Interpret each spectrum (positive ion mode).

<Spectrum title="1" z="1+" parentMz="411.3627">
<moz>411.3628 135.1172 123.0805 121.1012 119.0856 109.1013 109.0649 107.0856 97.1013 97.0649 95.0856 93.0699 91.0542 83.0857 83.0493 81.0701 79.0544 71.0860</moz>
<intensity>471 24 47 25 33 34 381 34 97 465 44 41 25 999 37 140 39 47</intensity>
<label>"C29H47O+ (precursor)" "" "C8H11O+" "" "" "" "C7H9O+" "" "C7H13+" "C6H9O+" "C7H11+" "C7H9+" "" "C6H11+" "" "C6H9+" "" "C5H11+"</label>
</Spectrum>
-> Tentatively Stigmasta-4,22-dien-3-one, CCC(C=CC(C)C1CCC2C3CCC4=CC(=O)CCC4(C)C3CCC12C)C(C)C (C29H46O, [M+H]+). Class: Steroids and steroid derivatives. Eluted at 13.1 min.
Candidates for C29H46O [M+H]+, with the chance of each: Stigmasta-4,22-dien-3-one, CCC(C=CC(C)C1CCC2C3CCC4=CC(=O)CCC4(C)C3CCC12C)C(C)C (0.55); none of these (0.45)

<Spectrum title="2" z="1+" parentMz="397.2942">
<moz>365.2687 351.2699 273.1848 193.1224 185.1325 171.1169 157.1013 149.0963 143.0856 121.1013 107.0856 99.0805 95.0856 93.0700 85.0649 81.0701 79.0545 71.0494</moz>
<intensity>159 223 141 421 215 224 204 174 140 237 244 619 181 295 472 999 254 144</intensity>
<label>"C22H37O4+" "" "" "C12H17O2+" "C14H17+" "C13H15+" "C12H13+" "C10H13O+" "C11H11+" "C9H13+" "C8H11+" "C6H11O+" "C7H11+" "C7H9+" "C5H9O+" "C6H9+" "C6H7+" "C4H7O+"</label>
</Spectrum>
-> Tentative composition C23H41O5+. Eluted at 13.2 min.

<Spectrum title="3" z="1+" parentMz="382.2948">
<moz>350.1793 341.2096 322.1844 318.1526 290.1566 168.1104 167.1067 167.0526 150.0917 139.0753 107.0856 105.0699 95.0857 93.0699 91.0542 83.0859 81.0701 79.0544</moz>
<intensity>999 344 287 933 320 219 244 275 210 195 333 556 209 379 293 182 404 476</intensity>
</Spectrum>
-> Small ions: 150.0917 C9H12NO+, 107.0856 C8H11+, 105.0699 C8H9+, 95.0857 C7H11+, 93.0699 C7H9+, 91.0542 C7H7+, 83.0859 C6H11+, 81.0701 C6H9+, 79.0544 C6H7+. Eluted at 13.2 min.

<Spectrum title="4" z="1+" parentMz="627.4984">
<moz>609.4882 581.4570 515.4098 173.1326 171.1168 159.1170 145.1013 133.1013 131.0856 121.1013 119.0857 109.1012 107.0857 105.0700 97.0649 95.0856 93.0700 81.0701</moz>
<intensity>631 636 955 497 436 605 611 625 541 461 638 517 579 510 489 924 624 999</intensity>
<label>"C40H65O4+" "C38H61O4+" "C33H55O4+" "C13H17+" "C13H15+" "C12H15+" "C11H13+" "C10H13+" "C10H11+" "C9H13+" "C9H11+" "C8H13+" "C8H11+" "C8H9+" "C6H9O+" "C7H11+" "C7H9+" "C6H9+"</label>
</Spectrum>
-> Tentative composition C40H67O5+. Eluted at 13.2 min.

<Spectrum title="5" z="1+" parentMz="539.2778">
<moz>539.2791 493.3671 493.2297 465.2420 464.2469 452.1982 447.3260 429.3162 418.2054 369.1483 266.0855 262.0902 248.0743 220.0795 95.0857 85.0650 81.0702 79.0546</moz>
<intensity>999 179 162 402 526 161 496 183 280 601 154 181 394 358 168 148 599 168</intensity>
<label>"C27H43N2O7S+ (precursor)" "" "" "C24H37N2O5S+" "C25H38NO5S+" "C22H32N2O6S+•" "" "" "C23H32NO4S+" "C17H25N2O5S+" "C13H16NO3S+" "C14H16NO2S+" "C13H14NO2S+" "C12H14NOS+" "C7H11+" "C5H9O+" "C6H9+" "C6H7+"</label>
</Spectrum>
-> C27H43N2O7S+; most likely C27H42N2O7S as [M+H]+. No structure assigned. Eluted at 13.2 min.

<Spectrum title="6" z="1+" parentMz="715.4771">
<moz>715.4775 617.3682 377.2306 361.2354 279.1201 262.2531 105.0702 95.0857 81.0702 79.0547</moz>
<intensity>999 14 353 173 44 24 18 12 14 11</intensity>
<label>"C40H68NaO9+ (precursor)" "" "C20H34NaO5+" "C20H34NaO4+" "C13H20NaO5+" "" "C8H9+" "" "" ""</label>
</Spectrum>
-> Tentative composition C40H68NaO9+. Eluted at 13.2 min.
Candidates for C40H68O9 [M+Na]+, with the chance of each: CCCCCC(O)C=CC1C(O)CC(=O)C1CCCCCCC(=O)OC1CC(CCCCCCC(=O)O)C(C=CC(O)CCCCC)C1O (0.12); CCCCCC(O)C=CC1C(O)CC(=O)C1CCCCCCC(=O)OC1CC(O)C(C=CC(O)CCCCC)C1CCCCCCC(=O)O (0.04); none of these (0.84)

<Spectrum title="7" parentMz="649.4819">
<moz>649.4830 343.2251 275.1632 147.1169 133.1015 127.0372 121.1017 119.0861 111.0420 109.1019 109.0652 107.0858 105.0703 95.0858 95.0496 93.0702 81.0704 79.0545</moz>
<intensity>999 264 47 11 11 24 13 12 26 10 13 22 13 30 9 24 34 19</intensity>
<label>"C40H66NaO5+ (precursor)" "C20H32NaO3+" "" "C11H15+" "C10H13+" "C4H8NaO3+" "C9H13+" "C9H11+" "C4H8NaO2+" "" "C7H9O+" "C8H11+" "C8H9+" "C7H11+" "" "C7H9+" "C6H9+" "C6H7+"</label>
</Spectrum>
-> Tentative composition C40H66NaO5+. Eluted at 13.2 min.

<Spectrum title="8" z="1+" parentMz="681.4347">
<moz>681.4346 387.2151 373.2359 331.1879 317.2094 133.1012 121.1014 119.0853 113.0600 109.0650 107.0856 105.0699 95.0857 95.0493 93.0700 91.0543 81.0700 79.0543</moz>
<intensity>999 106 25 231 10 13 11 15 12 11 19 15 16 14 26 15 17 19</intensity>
<label>"C39H62NaO8+ (precursor)" "" "" "C18H28NaO4+" "C18H30NaO3+" "C10H13+" "C9H13+" "C9H11+" "C6H9O2+" "C7H9O+" "C8H11+" "C8H9+" "C7H11+" "C6H7O+" "C7H9+" "C7H7+" "C6H9+" "C6H7+"</label>
</Spectrum>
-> C39H62NaO8+; most likely C39H62O8 as [M+Na]+. No structure assigned. Eluted at 13.2 min.

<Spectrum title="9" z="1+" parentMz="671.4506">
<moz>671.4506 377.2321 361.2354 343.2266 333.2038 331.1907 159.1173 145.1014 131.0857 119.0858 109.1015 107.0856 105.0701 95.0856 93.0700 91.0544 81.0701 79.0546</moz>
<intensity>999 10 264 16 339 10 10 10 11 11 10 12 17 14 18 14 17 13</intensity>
<label>"C38H64NaO8+ (precursor)" "" "C20H34NaO4+" "C22H31O3+" "C18H30NaO4+" "" "" "" "" "" "" "" "C8H9+" "C7H11+" "C7H9+" "C7H7+" "C6H9+" ""</label>
</Spectrum>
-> Tentative composition C38H64NaO8+. Eluted at 13.3 min.

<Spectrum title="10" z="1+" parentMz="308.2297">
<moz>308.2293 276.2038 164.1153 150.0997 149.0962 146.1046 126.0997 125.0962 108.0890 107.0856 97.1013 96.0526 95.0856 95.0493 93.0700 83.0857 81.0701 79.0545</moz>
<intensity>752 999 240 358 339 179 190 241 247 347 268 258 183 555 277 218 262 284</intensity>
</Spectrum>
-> Tentative composition C19H31O3+. The selected precursor is its M+1 isotope peak. Eluted at 13.3 min.

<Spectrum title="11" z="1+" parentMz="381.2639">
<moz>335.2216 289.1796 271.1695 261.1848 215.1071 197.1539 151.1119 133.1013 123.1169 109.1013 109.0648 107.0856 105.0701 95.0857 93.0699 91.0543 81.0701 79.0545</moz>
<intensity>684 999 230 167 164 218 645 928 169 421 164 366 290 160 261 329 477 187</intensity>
<label>"C20H31O4+" "" "" "C17H25O2+" "" "C12H21O2+" "C10H15O+" "C10H13+" "C9H15+" "C8H13+" "C7H9O+" "C8H11+" "C8H9+" "C7H11+" "C7H9+" "C7H7+" "C6H9+" "C6H7+"</label>
</Spectrum>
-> The ion is C22H37O5+. Eluted at 13.3 min.

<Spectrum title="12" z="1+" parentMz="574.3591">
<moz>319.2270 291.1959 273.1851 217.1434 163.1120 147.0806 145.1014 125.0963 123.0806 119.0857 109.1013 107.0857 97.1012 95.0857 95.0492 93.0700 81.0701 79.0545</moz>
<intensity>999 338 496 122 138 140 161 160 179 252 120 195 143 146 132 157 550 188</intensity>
<label>"C20H31O3+" "C18H27O3+" "C18H25O2+" "C11H21O4+" "C11H15O+" "C10H11O+" "C11H13+" "C8H13O+" "C8H11O+" "C9H11+" "C8H13+" "C8H11+" "C7H13+" "C7H11+" "C6H7O+" "C7H9+" "C6H9+" "C6H7+"</label>
</Spectrum>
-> Tentative composition C29H52NO10+. Eluted at 13.3 min.

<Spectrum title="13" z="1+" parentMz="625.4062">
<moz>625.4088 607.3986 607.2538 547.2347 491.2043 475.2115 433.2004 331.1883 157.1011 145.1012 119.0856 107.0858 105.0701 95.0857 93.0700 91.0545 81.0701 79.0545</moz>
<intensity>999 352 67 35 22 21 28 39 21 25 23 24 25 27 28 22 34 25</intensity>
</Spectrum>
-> Candidate ion formulas, none certain: C33H57N2O9+ (72% of fragment height); C36H58NaO7+ (72% of fragment height). Small ions: 157.1011 C12H13+, 145.1012 C11H13+, 119.0856 C9H11+, 107.0858 C8H11+, 105.0701 C8H9+, 95.0857 C7H11+, 93.0700 C7H9+, 91.0545 C7H7+, 81.0701 C6H9+, 79.0545 C6H7+. Eluted at 13.3 min.

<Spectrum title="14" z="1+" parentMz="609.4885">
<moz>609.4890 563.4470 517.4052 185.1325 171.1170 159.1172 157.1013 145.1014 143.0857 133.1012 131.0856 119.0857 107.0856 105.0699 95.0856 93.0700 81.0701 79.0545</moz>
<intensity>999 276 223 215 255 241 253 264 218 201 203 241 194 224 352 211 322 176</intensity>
<label>"C40H65O4+ (precursor)" "C38H59O3+" "" "C14H17+" "C13H15+" "C12H15+" "C12H13+" "C11H13+" "C11H11+" "C10H13+" "C10H11+" "C9H11+" "C8H11+" "C8H9+" "C7H11+" "C7H9+" "C6H9+" "C6H7+"</label>
</Spectrum>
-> Tentative composition C40H65O4+. This scan alone may not settle the call. Eluted at 13.3 min.

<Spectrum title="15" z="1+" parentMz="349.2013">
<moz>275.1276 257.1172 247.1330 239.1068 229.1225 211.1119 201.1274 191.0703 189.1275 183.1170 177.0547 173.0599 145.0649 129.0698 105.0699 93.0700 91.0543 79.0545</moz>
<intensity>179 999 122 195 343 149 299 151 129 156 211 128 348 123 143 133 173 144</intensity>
<label>"C16H19O4+" "" "C15H19O3+" "" "C15H17O2+" "" "C14H17O+" "C11H11O3+" "C13H17O+" "C14H15+" "C10H9O3+" "C11H9O2+" "C10H9O+" "C10H9+" "C8H9+" "C7H9+" "C7H7+" "C6H7+"</label>
</Spectrum>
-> Tentative composition C20H29O5+. Eluted at 13.3 min.

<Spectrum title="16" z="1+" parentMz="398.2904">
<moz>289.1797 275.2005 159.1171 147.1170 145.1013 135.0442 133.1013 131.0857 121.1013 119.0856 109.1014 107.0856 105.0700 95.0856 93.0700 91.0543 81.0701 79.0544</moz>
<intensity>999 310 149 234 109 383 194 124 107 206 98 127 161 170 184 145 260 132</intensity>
<label>"" "" "C12H15+" "C11H15+" "C11H13+" "C8H7O2+" "C10H13+" "C10H11+" "C9H13+" "C9H11+" "C8H13+" "C8H11+" "C8H9+" "C7H11+" "C7H9+" "C7H7+" "C6H9+" "C6H7+"</label>
</Spectrum>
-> Tentative composition C22H40NO5+. Eluted at 13.3 min.

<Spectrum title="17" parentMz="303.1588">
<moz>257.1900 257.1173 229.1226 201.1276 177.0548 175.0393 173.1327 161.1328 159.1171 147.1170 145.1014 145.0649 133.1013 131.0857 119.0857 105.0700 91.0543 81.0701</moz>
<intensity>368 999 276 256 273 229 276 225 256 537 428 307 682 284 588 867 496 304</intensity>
<label>"" "C16H17O3+" "C15H17O2+" "C14H17O+" "C10H9O3+" "C10H7O3+" "C13H17+" "C12H17+" "C12H15+" "C11H15+" "C11H13+" "C10H9O+" "C10H13+" "C10H11+" "C9H11+" "C8H9+" "C7H7+" "C6H9+"</label>
</Spectrum>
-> Tentative composition C18H23O4+. Eluted at 13.3 min.

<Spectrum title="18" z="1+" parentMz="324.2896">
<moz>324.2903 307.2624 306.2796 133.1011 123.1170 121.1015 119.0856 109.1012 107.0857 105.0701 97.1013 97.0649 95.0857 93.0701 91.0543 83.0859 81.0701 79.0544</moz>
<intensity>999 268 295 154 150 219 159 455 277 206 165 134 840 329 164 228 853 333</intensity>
<label>"C20H38NO2+ (precursor)" "C20H35O2+" "C20H36NO+" "C10H13+" "C9H15+" "C9H13+" "C9H11+" "C8H13+" "C8H11+" "C8H9+" "C7H13+" "C6H9O+" "C7H11+" "C7H9+" "C7H7+" "C6H11+" "C6H9+" "C6H7+"</label>
</Spectrum>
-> C20H38NO2+; most likely C20H37NO2 as [M+H]+. No structure assigned. Eluted at 13.4 min.

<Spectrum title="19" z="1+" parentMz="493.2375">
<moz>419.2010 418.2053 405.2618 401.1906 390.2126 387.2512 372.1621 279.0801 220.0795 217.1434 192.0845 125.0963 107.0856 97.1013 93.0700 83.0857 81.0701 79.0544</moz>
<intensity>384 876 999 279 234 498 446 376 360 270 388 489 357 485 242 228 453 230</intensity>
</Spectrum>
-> Neutral losses: C2H5NO2 to 418.2053. Small ions: 125.0963 C8H13O+, 107.0856 C8H11+, 97.1013 C7H13+, 93.0700 C7H9+, 83.0857 C6H11+, 81.0701 C6H9+, 79.0544 C6H7+. Eluted at 13.4 min.

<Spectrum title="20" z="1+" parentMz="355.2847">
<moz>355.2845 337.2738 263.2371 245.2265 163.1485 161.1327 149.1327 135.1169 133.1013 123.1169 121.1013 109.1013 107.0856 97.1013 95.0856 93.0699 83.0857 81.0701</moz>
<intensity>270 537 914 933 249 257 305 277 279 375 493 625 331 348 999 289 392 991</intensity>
<label>"C21H39O4+ (precursor)" "C21H37O3+" "C18H31O+" "C18H29+" "C12H19+" "C12H17+" "C11H17+" "C10H15+" "C10H13+" "C9H15+" "C9H13+" "C8H13+" "C8H11+" "C7H13+" "C7H11+" "C7H9+" "C6H11+" "C6H9+"</label>
</Spectrum>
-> C21H39O4+; most likely C21H38O4 as [M+H]+. No structure assigned. Eluted at 13.4 min.

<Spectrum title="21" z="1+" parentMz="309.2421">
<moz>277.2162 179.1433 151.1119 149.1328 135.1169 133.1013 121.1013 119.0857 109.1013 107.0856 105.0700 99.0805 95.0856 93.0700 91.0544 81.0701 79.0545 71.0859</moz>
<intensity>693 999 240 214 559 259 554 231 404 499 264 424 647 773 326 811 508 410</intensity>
<label>"C18H29O2+" "C12H19O+" "C10H15O+" "C11H17+" "C10H15+" "C10H13+" "C9H13+" "C9H11+" "C8H13+" "C8H11+" "C8H9+" "C6H11O+" "C7H11+" "C7H9+" "C7H7+" "C6H9+" "C6H7+" "C5H11+"</label>
</Spectrum>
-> Tentatively the lipid FA 18:3;O methyl ester (C19H32O3, [M+H]+). Eluted at 13.4 min.

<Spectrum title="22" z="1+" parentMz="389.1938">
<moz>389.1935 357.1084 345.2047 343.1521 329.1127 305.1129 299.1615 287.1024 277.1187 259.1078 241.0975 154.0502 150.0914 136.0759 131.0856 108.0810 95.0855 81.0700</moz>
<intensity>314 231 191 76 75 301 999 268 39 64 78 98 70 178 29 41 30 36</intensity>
<label>"C20H30NaO6+ (precursor)" "" "C19H30NaO4+" "C18H24NaO5+" "" "" "C17H24NaO3+" "" "" "" "" "" "" "" "" "" "" ""</label>
</Spectrum>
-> C20H30NaO6+; most likely C20H30O6 as [M+Na]+. No structure assigned. This scan alone may not settle the call. Eluted at 13.5 min.

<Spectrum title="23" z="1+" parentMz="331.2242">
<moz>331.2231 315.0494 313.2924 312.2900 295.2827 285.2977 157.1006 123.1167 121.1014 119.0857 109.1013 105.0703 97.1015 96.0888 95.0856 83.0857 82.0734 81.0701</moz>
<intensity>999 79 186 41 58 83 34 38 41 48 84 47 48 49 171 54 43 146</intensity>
<label>"C19H32NaO3+ (precursor)" "" "" "" "" "" "C12H13+" "C9H15+" "C9H13+" "C9H11+" "C8H13+" "C8H9+" "C7H13+" "" "C7H11+" "C6H11+" "" "C6H9+"</label>
</Spectrum>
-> The ion is C19H32NaO3+. This ion alone may not settle the call. Eluted at 13.5 min.

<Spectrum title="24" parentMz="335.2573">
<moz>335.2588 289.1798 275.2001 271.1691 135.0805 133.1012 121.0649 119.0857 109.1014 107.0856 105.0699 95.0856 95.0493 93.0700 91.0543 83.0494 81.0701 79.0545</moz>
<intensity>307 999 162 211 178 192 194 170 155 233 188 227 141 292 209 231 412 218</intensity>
<label>"C21H35O3+ (precursor)" "" "C18H27O2+" "" "C9H11O+" "C10H13+" "C8H9O+" "C9H11+" "C8H13+" "C8H11+" "C8H9+" "C7H11+" "C6H7O+" "C7H9+" "C7H7+" "C5H7O+" "C6H9+" "C6H7+"</label>
</Spectrum>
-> The ion is C21H35O3+. This scan alone may not settle the call. Eluted at 13.5 min.

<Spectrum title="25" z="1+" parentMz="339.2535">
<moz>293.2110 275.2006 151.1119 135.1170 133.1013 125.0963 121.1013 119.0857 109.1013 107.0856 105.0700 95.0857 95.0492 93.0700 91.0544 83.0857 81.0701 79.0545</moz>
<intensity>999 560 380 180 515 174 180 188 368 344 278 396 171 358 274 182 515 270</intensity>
<label>"C18H29O3+" "C18H27O2+" "C10H15O+" "C10H15+" "C10H13+" "C8H13O+" "C9H13+" "C9H11+" "C8H13+" "C8H11+" "C8H9+" "C7H11+" "C6H7O+" "C7H9+" "C7H7+" "C6H11+" "C6H9+" "C6H7+"</label>
</Spectrum>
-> Tentatively the lipid FA 18:3;O2 ethyl ester (C20H34O4, [M+H]+). Eluted at 13.5 min.

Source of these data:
Source given for the study: Solanum lycopersicum
Mass spectrometer: Q Exactive
Method: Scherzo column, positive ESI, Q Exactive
Material: soil
Extract: methanol-water (1:1)
Title: Tomato Endophyte Positive Mode
Accession: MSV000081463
